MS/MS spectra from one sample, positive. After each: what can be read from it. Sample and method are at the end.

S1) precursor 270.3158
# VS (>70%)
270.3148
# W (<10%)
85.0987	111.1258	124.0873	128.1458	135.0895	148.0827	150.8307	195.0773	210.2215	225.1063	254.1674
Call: Ion formula probably C18H40N+. RT 9.8 min.

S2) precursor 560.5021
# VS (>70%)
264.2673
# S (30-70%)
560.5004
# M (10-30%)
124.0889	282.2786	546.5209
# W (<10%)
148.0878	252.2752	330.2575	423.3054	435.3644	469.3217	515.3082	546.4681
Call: Probably Cer 34:1;O2, C34H67NO3, as [M+Na]+. This ion alone may not settle the call. RT 10.0 min.
Assigned peaks: 560.5004: C34H67NNaO3+ precursor; 282.2786: C18H36NO+; 264.2673: C18H34N+

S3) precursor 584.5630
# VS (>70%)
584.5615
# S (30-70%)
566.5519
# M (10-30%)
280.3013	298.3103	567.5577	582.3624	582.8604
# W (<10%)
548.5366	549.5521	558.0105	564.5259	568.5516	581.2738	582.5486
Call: Composition C36H74NO4+; not identified further. This scan alone may not settle the call. RT 9.9 min.

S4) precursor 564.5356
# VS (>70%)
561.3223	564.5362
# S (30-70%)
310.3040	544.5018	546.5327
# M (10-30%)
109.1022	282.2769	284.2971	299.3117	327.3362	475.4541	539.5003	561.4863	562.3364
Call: No annotation. RT 9.7 min.

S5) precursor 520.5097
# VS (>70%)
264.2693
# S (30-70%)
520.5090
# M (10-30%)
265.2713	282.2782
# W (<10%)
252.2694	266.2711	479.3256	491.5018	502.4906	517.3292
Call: Composition C34H66NO2+; not identified further. This scan alone may not settle the call. RT 9.9 min.

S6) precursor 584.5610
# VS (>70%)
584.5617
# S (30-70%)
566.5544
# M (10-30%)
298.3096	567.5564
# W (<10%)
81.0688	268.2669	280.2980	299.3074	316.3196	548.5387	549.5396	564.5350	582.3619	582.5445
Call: Composition C36H74NO4+; not identified further. RT 9.9 min.
Assigned peaks: 584.5617: C36H74NO4+ precursor; 548.5387: C36H70NO2+ loss of 2 H2O; 316.3196: C19H42NO2+; 298.3096: C19H40NO+; 280.2980: C19H38N+; 81.0688: C6H9+

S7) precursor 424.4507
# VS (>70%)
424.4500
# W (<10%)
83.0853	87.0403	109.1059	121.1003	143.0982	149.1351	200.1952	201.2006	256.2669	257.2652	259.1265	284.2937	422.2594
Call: Ion formula probably C28H58NO+. This scan alone may not settle the call. RT 10.0 min.

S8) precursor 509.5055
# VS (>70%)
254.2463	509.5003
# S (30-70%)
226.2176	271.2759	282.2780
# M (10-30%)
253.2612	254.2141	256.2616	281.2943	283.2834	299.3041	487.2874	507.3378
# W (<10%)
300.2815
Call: Ion formula probably C32H65N2O2+. This scan alone may not settle the call. RT 9.7 min.
Assigned peaks: 509.5003: C32H65N2O2+ precursor; 299.3041: C18H39N2O+; 282.2780: C18H36NO+; 281.2943: C18H37N2+; 256.2616: C16H34NO+; 254.2463: C16H32NO+
Ranked candidates for C32H64N2O2 [M+H]+: N-[2-(tetradecanoylamino)ethyl]hexadecanamide, CCCCCCCCCCCCCCCC(=O)NCCNC(=O)CCCCCCCCCCCCC 0.11; N-[4-(tetradecanoylamino)butyl]tetradecanamide, CCCCCCCCCCCCCC(=O)NCCCCNC(=O)CCCCCCCCCCCCC 0.03; not listed 0.86

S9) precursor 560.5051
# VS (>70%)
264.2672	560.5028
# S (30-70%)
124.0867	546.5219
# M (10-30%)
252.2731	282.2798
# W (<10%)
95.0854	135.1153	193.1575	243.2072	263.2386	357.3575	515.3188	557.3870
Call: Ion formula probably C36H66NO3+. RT 10.0 min.
Assigned peaks: 560.5028: C36H66NO3+ precursor; 264.2672: C18H34N+; 193.1575: C13H21O+; 95.0854: C7H11+

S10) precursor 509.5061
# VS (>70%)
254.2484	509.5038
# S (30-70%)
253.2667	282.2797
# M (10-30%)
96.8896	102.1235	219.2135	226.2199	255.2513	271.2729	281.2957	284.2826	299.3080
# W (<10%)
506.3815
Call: Ion formula probably C32H65N2O2+. This scan alone may not settle the call. RT 9.7 min.

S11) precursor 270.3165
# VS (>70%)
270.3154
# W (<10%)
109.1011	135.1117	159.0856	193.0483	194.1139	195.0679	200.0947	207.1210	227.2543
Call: Ion formula probably C18H40N+. This scan alone may not settle the call. RT 9.8 min.

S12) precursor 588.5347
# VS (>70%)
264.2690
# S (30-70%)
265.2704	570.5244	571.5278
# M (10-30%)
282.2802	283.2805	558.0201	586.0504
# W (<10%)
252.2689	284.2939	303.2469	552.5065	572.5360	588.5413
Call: Composition C38H70NO3+; not identified further. This scan alone may not settle the call. RT 9.7 min.

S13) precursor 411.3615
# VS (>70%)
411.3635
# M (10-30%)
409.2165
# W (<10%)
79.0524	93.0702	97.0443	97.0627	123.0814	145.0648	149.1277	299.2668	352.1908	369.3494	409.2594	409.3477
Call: Precursor loses C2H2O to 369.3494. By mass alone: 149.1277 C6H17N2O2+, 93.0702 C7H9+. RT 9.7 min.

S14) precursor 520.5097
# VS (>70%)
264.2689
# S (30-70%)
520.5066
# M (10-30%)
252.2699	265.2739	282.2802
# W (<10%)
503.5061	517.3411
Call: Composition C34H66NO2+; not identified further. This scan alone may not settle the call. RT 9.9 min.

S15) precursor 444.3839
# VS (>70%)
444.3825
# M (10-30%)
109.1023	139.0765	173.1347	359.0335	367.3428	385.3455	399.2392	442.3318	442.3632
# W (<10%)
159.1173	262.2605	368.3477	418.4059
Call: Ion formula probably C29H50NO2+. This scan alone may not settle the call. RT 9.7 min.

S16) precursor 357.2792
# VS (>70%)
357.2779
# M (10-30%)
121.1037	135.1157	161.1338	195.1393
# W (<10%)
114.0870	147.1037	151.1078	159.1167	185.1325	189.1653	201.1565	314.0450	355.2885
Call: Ion formula probably C24H37O2+. RT 9.8 min.

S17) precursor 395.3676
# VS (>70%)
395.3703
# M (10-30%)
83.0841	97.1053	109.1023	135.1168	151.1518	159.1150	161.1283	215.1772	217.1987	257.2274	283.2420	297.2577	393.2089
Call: By mass alone: 135.1168 C10H15+. RT 9.7 min.

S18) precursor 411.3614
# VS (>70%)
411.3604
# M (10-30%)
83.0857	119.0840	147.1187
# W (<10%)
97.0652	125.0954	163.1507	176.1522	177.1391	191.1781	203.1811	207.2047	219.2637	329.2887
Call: Ion formula probably C29H47O+. RT 9.8 min.

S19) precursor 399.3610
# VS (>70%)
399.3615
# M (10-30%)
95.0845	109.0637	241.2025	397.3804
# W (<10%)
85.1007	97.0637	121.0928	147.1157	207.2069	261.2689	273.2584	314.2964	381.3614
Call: Composition C28H47O+; not identified further. This scan alone may not settle the call. RT 9.7 min.

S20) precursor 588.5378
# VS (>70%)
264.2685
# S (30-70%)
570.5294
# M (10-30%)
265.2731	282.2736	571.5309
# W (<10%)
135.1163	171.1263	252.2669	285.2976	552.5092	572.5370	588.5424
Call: Likely formula C38H69NO3 ([M+H]+, ion C38H70NO3+). This scan alone may not settle the call. RT 9.7 min.
Assigned peaks: 571.5309: C38H69NO2+•; 552.5092: C38H66NO+ loss of 2 H2O; 264.2685: C18H34N+; 252.2669: C17H34N+; 135.1163: C10H15+

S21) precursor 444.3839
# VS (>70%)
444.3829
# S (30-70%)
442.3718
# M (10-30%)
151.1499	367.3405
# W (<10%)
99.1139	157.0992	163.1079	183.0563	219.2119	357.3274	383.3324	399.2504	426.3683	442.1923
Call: Ion formula probably C29H50NO2+. This scan alone may not settle the call. RT 9.7 min.

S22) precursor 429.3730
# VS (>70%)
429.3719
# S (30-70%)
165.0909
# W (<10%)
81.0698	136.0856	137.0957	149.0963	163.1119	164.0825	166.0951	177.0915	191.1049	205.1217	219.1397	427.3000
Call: Likely formula C29H48O2 ([M+H]+, ion C29H49O2+). Likely class: Prenol lipids. RT 9.8 min.
Assigned peaks: 429.3719: C29H49O2+ precursor; 205.1217: C13H17O2+; 165.0909: C10H13O2+; 164.0825: C10H12O2+•; 163.1119: C11H15O+; 149.0963: C10H13O+; 137.0957: C9H13O+; 81.0698: C6H9+
Ranked candidates for C29H48O2 [M+H]+: C=C(C)CCCC(C)CCCC(C)CCCC1(C)CCc2c(C)c(O)c(C)c(C)c2O1 0.30; C=C(C)C(CCC(C)CCCC(C)C)CCC1(C)CCc2c(C)c(O)c(C)c(C)c2O1 0.03; not listed 0.67

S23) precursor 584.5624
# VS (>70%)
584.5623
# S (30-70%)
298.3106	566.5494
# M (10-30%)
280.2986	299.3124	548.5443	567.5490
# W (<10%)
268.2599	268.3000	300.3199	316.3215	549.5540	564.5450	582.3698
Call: Composition C36H74NO4+; not identified further. This scan alone may not settle the call. RT 9.9 min.

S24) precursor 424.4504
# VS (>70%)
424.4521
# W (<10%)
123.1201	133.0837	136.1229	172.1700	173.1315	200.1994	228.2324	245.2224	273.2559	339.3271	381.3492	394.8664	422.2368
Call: Ion formula probably C28H58NO+. RT 10.0 min.

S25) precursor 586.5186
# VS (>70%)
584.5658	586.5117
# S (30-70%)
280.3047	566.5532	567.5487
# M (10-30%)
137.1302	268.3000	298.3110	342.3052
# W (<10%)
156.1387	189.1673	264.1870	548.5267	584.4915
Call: No confident match or formula. RT 10.0 min.

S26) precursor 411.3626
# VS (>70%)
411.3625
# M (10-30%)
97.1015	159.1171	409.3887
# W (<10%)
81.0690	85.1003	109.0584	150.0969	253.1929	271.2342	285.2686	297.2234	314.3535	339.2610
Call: Ion formula probably C29H47O+. This scan alone may not settle the call. RT 9.7 min.

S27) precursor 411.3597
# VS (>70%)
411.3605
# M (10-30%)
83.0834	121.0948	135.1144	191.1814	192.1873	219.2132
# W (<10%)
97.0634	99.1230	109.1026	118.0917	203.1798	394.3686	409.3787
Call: Ion formula probably C29H47O+. This scan alone may not settle the call. RT 9.8 min.

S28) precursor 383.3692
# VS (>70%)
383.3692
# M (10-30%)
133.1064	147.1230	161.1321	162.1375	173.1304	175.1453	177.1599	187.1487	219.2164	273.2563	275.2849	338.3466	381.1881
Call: Precursor loses CH3NO to 338.3466. By mass alone: 161.1321 C12H17+, 147.1230 C5H15N4O+. RT 10.0 min.

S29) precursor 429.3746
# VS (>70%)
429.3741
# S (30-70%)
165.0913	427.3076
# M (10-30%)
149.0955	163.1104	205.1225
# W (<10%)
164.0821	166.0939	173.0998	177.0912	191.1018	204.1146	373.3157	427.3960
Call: By mass alone: 149.0955 C10H13O+. RT 9.7 min.

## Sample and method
Sample origin: Homo sapiens
Acquired on: maXis impact HD
Study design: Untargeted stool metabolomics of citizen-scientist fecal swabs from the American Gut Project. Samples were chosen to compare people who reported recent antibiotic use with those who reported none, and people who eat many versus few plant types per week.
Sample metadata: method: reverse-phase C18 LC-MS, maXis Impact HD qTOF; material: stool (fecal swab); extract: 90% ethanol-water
Title: American Gut Phase 1 - Metabolomics
